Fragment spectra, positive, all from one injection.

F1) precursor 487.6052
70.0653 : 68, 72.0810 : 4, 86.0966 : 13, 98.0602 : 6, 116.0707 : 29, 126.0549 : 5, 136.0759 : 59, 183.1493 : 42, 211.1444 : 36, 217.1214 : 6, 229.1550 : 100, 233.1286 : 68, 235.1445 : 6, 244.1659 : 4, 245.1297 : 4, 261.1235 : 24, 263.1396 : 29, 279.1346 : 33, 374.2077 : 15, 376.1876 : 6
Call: Small ions: 136.0759 C8H10NO+, 116.0707 C5H10NO2+, 98.0602 C5H8NO+, 86.0966 C5H12N+, 70.0653 C4H8N+. Formula: undetermined. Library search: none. RT = 205 s

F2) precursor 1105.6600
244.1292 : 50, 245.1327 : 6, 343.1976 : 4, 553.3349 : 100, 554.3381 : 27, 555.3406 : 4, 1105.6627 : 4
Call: Ion formula C52H89N12O14+; adduct and structure open. Some main peaks are unassigned, so the spectrum may be mixed. RT = 176 s

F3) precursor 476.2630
70.0651 : 86 = C4H8N+, 71.0679 : 7, 72.0810 : 9 = C4H10N+, 86.0967 : 20 = C5H12N+, 110.0716 : 34 = C5H8N3+, 116.0709 : 16 = C5H10NO2+, 120.0801 : 7 = C8H10N+, 136.0753 : 14 = C8H10NO+, 169.1350 : 7, 171.0765 : 11 = C7H11N2O3+, 183.1492 : 15, 197.1283 : 10 = C10H17N2O2+, 198.1247 : 7 = C9H16N3O2+, 203.1029 : 6 = C8H15N2O4+, 215.1390 : 26 = C10H19N2O3+, 216.1408 : 6, 226.1188 : 23 = C10H16N3O3+, 229.1547 : 100 = C11H21N2O3+, 230.1580 : 16, 231.1679 : 6, 233.1286 : 20 = C13H17N2O2+, 235.1186 : 8 = C11H15N4O2+, 253.1283 : 6, 261.1230 : 7 = C14H17N2O3+, 339.2039 : 7 = C16H27N4O4+, 426.2252 : 13 = C21H28N7O3+, 474.2890 : 14, 476.2618 : 76 = C22H34N7O5+ precursor
Call: Ion formula probably C22H34N7O5+. This ion alone may not settle the call. RT = 247 s

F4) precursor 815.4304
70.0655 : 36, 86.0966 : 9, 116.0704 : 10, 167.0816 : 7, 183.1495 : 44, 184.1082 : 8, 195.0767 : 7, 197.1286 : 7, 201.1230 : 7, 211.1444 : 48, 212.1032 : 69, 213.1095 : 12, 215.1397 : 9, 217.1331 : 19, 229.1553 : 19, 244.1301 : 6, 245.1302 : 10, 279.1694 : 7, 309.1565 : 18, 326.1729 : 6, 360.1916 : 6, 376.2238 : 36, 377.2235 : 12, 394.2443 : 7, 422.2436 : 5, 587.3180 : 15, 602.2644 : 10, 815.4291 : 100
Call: Small ions: 116.0704 C5H10NO2+, 86.0966 C5H12N+, 70.0655 C4H8N+. Formula: undetermined. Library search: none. RT = 367 s

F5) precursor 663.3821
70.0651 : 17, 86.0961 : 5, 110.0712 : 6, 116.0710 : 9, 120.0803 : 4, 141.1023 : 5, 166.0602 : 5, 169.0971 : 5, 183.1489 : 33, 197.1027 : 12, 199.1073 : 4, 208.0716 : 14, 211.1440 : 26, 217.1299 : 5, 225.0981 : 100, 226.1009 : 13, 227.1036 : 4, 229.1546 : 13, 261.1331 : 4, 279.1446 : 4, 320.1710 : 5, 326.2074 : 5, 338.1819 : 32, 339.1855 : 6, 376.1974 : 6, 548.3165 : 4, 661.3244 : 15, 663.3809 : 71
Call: Small ions: 116.0710 C5H10NO2+, 110.0712 C5H8N3+, 86.0961 C5H12N+, 70.0651 C4H8N+. Formula: undetermined. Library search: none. RT = 217 s

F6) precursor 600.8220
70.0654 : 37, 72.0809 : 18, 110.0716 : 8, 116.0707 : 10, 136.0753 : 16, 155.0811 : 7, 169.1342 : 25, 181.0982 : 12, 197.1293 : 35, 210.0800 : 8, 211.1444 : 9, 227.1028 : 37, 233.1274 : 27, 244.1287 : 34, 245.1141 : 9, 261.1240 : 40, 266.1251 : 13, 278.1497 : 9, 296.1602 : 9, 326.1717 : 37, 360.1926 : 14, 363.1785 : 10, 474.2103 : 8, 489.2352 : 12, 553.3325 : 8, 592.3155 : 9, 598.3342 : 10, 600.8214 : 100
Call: Small ions: 169.1342 C9H17N2O+, 116.0707 C5H10NO2+, 72.0809 C4H10N+, 70.0654 C4H8N+. Formula: undetermined. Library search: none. RT = 161 s

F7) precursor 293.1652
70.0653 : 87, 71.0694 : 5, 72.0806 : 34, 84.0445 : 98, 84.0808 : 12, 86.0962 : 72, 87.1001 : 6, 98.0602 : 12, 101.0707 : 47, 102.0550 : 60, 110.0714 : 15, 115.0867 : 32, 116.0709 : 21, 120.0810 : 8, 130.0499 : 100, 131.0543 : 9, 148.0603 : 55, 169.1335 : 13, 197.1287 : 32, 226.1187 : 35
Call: Small ions: 130.0499 C5H8NO3+, 120.0810 C8H10N+, 116.0709 C5H10NO2+, 115.0867 C5H11N2O+, 102.0550 C4H8NO2+, 101.0707 C4H9N2O+, 98.0602 C5H8NO+, 86.0962 C5H12N+, 84.0808 C5H10N+, 84.0445 C4H6NO+, 72.0806 C4H10N+, 70.0653 C4H8N+. Formula: undetermined. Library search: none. RT = 142 s

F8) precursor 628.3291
70.0652 : 51 = C4H8N+, 86.0972 : 7 = C5H12N+, 116.0703 : 7 = C5H10NO2+, 120.0815 : 7 = C8H10N+, 127.0864 : 29 = C6H11N2O+, 132.1021 : 8 = C6H14NO2+, 141.1023 : 9 = C7H13N2O+, 155.0816 : 89 = C7H11N2O2+, 156.0854 : 8, 159.0750 : 7, 169.0981 : 9 = C8H13N2O2+, 186.1242 : 35 = C8H16N3O2+, 187.0719 : 18, 197.1290 : 12 = C10H17N2O2+, 211.1435 : 7 = C11H19N2O2+, 214.1202 : 7, 217.1194 : 11, 243.1341 : 26, 244.1294 : 25, 256.1288 : 11 = C11H18N3O4+, 284.1247 : 48, 302.1468 : 16 = C11H20N5O5+, 318.1674 : 7, 415.2191 : 100 = C18H31N4O7+, 416.2218 : 24, 417.2153 : 28, 418.2172 : 12, 628.3283 : 73 = C27H46N7O10+ precursor
Call: Ion C27H46N7O10+, likely [M+H]+ of C27H45N7O10; structure open. Class: Carboxylic acids and derivatives. RT = 180 s

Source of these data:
Sample origin: Burkholderia
Mass spectrometer: impact
Preparation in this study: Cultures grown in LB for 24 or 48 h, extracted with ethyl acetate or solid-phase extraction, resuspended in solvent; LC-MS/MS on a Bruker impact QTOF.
Sample metadata: medium: LB; treatment: untreated control
Study: Burkholderia trimethoprim LB
